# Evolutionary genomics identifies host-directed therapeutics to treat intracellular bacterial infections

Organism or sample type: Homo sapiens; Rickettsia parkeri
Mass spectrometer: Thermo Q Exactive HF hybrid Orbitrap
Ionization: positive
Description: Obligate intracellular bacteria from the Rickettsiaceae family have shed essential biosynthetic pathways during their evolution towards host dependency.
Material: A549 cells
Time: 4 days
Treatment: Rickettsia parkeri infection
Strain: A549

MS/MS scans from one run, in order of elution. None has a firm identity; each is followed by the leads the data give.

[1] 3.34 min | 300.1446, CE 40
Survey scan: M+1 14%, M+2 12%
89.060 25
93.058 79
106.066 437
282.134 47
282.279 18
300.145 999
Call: Ranked ion formulas (unconfirmed): C14H22NO6+ (61% of fragment height). The first would be C14H21NO6 as [M+H]+. Under C14H22NO6+: assigned ions: 106.066 C7H8N+, 89.060 C4H9O2+. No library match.

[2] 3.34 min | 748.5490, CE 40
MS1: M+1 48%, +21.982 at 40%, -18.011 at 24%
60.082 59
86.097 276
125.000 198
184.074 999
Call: Probably PC 32:1;O, C40H78NO9P, as [M+H]+.
Peaks:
- 60.082 C3H10N+
- 86.097 C5H12N+
- 125.000 C2H6O4P+
- 184.074 C5H15NO4P+

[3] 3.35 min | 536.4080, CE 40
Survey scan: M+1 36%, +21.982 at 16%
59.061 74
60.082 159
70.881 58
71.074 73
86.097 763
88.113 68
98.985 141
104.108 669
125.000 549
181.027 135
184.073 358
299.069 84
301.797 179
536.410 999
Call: Likely formula C28H58NO6P ([M+H]+, ion C28H59NO6P+).
Structure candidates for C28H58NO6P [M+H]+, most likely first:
- CCCCCCCCCCCCCCCCCCOCC(CP(=O)([O-])OCC[N+](C)(C)C)OC(C)=O, p=0.06
- CCCCCCCCCCCCC=CCCCCCOCC(COP(=O)([O-])OCC[N+](C)(C)C)OC, p=0.05
- something else, p=0.89
Peaks:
- 60.082 C3H10N+
- 86.097 C5H12N+
- 88.113 C5H14N+
- 98.985 H4O4P+
- 104.108 C5H14NO+
- 125.000 C2H6O4P+
- 181.027 C5H10O5P+
- 536.410 C28H59NO6P+ (precursor)

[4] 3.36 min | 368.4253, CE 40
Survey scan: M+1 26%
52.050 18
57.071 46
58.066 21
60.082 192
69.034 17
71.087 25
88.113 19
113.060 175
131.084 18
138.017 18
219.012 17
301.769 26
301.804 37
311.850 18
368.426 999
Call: [M]+ of C25H54N; a weak lead is docosyl(trimethyl)azanium, CCCCCCCCCCCCCCCCCCCCCC[N+](C)(C)C or something close to it.
Structure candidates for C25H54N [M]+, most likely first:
- docosyl(trimethyl)azanium, CCCCCCCCCCCCCCCCCCCCCC[N+](C)(C)C, p=0.70
- something else, p=0.30
Peaks:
- 57.071 C4H9+
- 58.066 C3H8N+
- 60.082 C3H10N+
- 71.087 C5H11+
- 88.113 C5H14N+
- 368.426 C25H54N+ (precursor)

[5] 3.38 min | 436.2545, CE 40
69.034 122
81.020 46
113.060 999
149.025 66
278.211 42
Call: [M+NH4]+ of C20H34O9; best candidate, uncertain: C=C(C)C(=O)OCCOCCOCCOCCOCCOCCOC(=O)C(=C)C. Likely class: Carboxylic acids and derivatives. The spectrum may be mixed.
Structure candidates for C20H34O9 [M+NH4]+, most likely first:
- C=C(C)C(=O)OCCOCCOCCOCCOCCOCCOC(=O)C(=C)C, p=0.67
- something else, p=0.33
Peaks:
- 69.034 C4H5O+
- 81.020 CH5O4+
- 113.060 C6H9O2+
- 149.025 C8H5O3+

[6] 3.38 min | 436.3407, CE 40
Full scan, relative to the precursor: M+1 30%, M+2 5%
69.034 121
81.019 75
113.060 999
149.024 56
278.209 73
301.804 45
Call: Likely formula C26H42O4 ([M+NH4]+, ion C26H46NO4+).
Peaks:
- 69.034 C4H5O+
- 81.019 CH5O4+
- 113.060 C6H9O2+
- 149.024 C8H5O3+

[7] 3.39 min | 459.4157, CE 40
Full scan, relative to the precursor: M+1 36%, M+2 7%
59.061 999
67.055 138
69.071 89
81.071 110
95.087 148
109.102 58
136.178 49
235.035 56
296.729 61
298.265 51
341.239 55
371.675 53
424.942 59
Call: Low-mass fragments fit 109.102 C8H13+, 95.087 C7H11+, 81.071 C6H9+, 69.071 C5H9+, 67.055 C5H7+, 59.061 C2H7N2+. No confident formula. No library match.

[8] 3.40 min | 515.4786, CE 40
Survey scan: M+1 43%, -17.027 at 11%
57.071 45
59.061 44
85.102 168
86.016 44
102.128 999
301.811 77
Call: Low-mass fragments fit 102.128 C6H16N+, 85.102 C6H13+. Ranked ion formulas (unconfirmed): C30H63N2O4+ (79% of fragment height). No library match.

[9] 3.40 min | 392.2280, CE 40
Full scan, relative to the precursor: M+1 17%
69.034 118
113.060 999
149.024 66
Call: [M+NH4]+ of C18H30O8; best candidate, uncertain: C=C(C)C(=O)OCCOCCOCCOCCOCCOC(=O)C(=C)C.
Structure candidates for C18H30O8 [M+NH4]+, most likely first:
- C=C(C)C(=O)OCCOCCOCCOCCOCCOC(=O)C(=C)C, p=0.68
- something else, p=0.32
Peaks:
- 69.034 C4H5O+
- 113.060 C6H9O2+
- 149.024 C8H5O3+

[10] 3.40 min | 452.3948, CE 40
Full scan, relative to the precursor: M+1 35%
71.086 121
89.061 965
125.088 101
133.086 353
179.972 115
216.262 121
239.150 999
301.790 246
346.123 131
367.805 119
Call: [M+NH4]+ of C24H50O6; probably CCCCCCCCCCCCCCOCCOCCOCCOCCOCCO or a near isomer.
Structure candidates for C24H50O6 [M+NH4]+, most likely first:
- CCCCCCCCCCCCCCOCCOCCOCCOCCOCCO, p=0.72
- something else, p=0.28
Peaks:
- 71.086 C5H11+
- 239.150 C10H23O6+

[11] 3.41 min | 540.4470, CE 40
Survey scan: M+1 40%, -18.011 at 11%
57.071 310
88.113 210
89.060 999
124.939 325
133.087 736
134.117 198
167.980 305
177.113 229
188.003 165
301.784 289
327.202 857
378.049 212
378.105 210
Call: Low-mass fragments fit 133.087 C6H13O3+, 89.060 C4H9O2+, 88.113 C5H14N+. No confident formula. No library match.

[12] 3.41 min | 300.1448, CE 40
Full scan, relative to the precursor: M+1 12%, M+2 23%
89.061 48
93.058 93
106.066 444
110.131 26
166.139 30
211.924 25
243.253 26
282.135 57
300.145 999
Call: Ranked ion formulas (unconfirmed): C14H22NO6+ (69% of fragment height). The first would be C14H21NO6 as [M+H]+. Under C14H22NO6+: fragments: 282.135 C14H20NO5+, 106.066 C7H8N+, 89.061 C4H9O2+. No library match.

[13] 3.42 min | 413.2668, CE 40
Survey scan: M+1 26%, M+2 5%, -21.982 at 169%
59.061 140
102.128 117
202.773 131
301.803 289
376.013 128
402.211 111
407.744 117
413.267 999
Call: Composition C24H38NaO4+; not identified further. A better scan would help confirm this.

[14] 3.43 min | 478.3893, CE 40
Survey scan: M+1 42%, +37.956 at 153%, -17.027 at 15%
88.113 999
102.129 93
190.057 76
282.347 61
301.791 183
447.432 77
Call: Ion formula probably C29H52NO4+.
Peaks:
- 88.113 C5H14N+
- 102.129 C6H16N+

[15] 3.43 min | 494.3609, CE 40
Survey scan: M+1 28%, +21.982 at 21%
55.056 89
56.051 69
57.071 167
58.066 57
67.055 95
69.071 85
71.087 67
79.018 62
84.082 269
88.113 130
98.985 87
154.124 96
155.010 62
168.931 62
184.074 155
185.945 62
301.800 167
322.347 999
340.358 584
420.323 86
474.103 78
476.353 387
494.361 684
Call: Composition C25H53NO6P+; not identified further.
Peaks:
- 55.056 C4H7+
- 56.051 C3H6N+
- 57.071 C4H9+
- 58.066 C3H8N+
- 67.055 C5H7+
- 69.071 C5H9+
- 71.087 C5H11+
- 79.018 C5H3O+
- 84.082 C5H10N+
- 88.113 C5H14N+
- 98.985 H4O4P+
- 154.124 C9H16NO+
- 155.010 C3H8O5P+
- 184.074 C5H15NO4P+
- 340.358 C22H46NO+ (C3H7O5P lost)
- 476.353 C25H51NO5P+ (H2O lost)
- 494.361 C25H53NO6P+ (precursor)

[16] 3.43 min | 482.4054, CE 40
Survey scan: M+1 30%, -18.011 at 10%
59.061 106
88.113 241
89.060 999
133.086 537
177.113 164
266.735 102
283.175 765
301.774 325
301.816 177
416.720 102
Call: Composition C25H56NO7+; not identified further. Likely class: Organooxygen compounds. A better scan would help confirm this.
